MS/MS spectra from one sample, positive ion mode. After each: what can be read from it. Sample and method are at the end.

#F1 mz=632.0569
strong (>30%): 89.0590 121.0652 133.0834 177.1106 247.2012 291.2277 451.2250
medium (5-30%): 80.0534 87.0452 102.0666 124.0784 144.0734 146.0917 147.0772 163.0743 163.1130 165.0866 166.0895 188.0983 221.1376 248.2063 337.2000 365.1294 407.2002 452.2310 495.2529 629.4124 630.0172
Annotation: Fragments with one fitting formula: 89.0590 C4H9O2+, 87.0452 C4H7O2+. Commonly read as 89.0590 (polyethylene glycol unit), though other structures fit. Formula: undetermined. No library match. Elutes at 6.9 min.

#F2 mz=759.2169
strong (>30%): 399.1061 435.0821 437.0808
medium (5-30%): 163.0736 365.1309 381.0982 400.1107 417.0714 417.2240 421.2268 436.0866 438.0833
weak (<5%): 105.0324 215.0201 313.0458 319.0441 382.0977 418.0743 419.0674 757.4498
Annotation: Formula candidates: C27H44NaO23+, score 0.20. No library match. Elutes at 6.8 min.

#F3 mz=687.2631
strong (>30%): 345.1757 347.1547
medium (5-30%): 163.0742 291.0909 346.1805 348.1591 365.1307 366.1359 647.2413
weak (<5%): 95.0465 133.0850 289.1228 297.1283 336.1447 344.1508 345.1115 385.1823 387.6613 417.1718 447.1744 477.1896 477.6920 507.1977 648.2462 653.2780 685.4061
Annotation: Formula candidates: C35H43O14+, score 0.19; C33H44NaO14+, score 0.10. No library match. Elutes at 6.5 min.

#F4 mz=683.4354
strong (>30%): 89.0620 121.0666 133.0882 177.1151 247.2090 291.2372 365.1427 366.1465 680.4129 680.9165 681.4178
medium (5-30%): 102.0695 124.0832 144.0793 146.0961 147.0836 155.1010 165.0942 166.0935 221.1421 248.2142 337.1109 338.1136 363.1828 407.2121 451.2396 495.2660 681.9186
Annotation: Ion formula probably C35H64NaO11+. A better scan would help confirm this. Elutes at 6.9 min.

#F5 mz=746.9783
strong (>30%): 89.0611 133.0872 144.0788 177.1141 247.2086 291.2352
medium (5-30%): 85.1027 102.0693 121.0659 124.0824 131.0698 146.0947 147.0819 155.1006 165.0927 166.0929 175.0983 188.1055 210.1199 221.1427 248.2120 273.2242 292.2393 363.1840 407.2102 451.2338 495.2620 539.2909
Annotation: Fragments with one fitting formula: 89.0611 C4H9O2+, 85.1027 C6H13+. Commonly read as 89.0611 (polyethylene glycol unit), though other structures fit. Formula: undetermined. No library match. Elutes at 6.9 min.

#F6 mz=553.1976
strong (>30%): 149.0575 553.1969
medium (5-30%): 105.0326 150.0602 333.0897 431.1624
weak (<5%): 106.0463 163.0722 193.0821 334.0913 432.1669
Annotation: Ion formula probably C30H31O10+. What was isolated is the M+2 isotope of that ion. Elutes at 6.8 min.

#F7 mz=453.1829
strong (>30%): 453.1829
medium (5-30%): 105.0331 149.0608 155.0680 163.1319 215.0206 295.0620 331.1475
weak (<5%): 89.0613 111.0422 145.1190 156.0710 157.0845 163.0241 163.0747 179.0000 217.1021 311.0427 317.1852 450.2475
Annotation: Fragments with one fitting formula: 163.1319 C8H19O3+, 89.0613 C4H9O2+. Formula: undetermined. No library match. Elutes at 6.7 min.

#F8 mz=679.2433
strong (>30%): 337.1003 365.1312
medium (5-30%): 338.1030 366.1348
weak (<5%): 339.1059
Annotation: Ion formula probably C38H40NaO10+. This ion alone may not settle the call. Elutes at 6.5 min.

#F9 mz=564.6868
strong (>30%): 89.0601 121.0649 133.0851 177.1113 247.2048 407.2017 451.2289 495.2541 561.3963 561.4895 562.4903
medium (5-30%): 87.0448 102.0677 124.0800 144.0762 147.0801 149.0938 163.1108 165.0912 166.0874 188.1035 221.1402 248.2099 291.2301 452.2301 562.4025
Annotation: Fragments with one fitting formula: 89.0601 C4H9O2+, 87.0448 C4H7O2+. Commonly read as 89.0601 (polyethylene glycol unit), though other structures fit. Formula: undetermined. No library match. Elutes at 6.9 min.

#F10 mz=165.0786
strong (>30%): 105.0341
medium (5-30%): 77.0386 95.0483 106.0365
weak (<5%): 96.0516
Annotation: Formula candidates: C7H9N4O+, score 0.27. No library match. Elutes at 6.8 min.

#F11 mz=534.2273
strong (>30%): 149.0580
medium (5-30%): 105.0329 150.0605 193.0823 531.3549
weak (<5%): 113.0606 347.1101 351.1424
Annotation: Ion formula probably C27H36NO10+. A better scan would help confirm this. Elutes at 6.4 min.

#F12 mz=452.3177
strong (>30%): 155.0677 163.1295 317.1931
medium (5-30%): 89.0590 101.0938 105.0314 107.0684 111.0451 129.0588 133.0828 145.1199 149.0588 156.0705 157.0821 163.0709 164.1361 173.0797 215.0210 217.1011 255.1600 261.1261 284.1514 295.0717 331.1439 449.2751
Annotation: The ion is C22H46NO8+. A better scan would help confirm this. Much of the strong signal is not assigned to this ion. Elutes at 6.6 min.

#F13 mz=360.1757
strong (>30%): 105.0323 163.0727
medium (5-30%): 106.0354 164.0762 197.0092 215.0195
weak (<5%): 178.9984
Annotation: The ion is C20H26NO5+. Much of the strong signal is not assigned to this ion. Elutes at 6.7 min.

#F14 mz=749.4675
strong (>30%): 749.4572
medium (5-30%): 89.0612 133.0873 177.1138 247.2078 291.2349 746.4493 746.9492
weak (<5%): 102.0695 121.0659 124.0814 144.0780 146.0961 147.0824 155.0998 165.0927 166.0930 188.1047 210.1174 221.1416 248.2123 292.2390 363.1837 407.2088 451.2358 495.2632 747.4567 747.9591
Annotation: Fragments with one fitting formula: 89.0612 C4H9O2+. Commonly read as 89.0612 (polyethylene glycol unit), though other structures fit. Formula: undetermined. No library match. Elutes at 6.9 min.

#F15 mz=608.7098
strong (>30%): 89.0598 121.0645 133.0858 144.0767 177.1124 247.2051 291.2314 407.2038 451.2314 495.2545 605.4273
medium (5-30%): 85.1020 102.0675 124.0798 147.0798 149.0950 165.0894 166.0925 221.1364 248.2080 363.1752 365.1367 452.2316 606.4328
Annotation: Fragments with one fitting formula: 89.0598 C4H9O2+, 85.1020 C6H13+. Commonly read as 89.0598 (polyethylene glycol unit), though other structures fit. Formula: undetermined. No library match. Elutes at 6.9 min.

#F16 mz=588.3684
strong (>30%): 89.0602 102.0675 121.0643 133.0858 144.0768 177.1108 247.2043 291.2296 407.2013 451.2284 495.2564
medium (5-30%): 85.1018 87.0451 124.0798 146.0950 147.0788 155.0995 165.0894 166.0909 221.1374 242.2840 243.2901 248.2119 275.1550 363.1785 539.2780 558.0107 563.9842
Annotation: Fragments with one fitting formula: 89.0602 C4H9O2+, 87.0451 C4H7O2+, 85.1018 C6H13+. Commonly read as 89.0602 (polyethylene glycol unit), though other structures fit. Formula: undetermined. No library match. Elutes at 6.9 min.

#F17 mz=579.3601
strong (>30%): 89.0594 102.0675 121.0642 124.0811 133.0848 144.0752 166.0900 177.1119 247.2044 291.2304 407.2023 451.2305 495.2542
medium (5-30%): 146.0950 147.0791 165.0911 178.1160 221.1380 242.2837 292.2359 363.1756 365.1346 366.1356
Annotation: Fragments with one fitting formula: 144.0752 C5H10N3O2+, 89.0594 C4H9O2+. Commonly read as 89.0594 (polyethylene glycol unit), though other structures fit. Formula: undetermined. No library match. Elutes at 6.9 min.

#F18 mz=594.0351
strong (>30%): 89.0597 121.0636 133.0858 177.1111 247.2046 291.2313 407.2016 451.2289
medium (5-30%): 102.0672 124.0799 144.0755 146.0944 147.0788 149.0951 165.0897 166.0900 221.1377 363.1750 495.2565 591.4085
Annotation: Fragments with one fitting formula: 144.0755 C5H10N3O2+, 89.0597 C4H9O2+. Commonly read as 89.0597 (polyethylene glycol unit), though other structures fit. Formula: undetermined. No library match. Elutes at 6.9 min.

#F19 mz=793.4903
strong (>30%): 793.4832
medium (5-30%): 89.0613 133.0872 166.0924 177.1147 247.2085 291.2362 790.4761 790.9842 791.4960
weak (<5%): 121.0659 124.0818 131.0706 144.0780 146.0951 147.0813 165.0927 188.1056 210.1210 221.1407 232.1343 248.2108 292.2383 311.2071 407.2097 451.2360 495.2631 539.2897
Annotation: Fragments with one fitting formula: 89.0613 C4H9O2+. Commonly read as 89.0613 (polyethylene glycol unit), though other structures fit. Formula: undetermined. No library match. Elutes at 6.9 min.

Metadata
Source: Homo sapiens
MS platform: maXis
Preparation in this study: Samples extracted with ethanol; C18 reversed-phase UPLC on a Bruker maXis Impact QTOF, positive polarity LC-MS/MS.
Method: C18 RP-UPLC maXis Impact positive mode
Material: skin swab
Clinical group: healthy late preterm infant
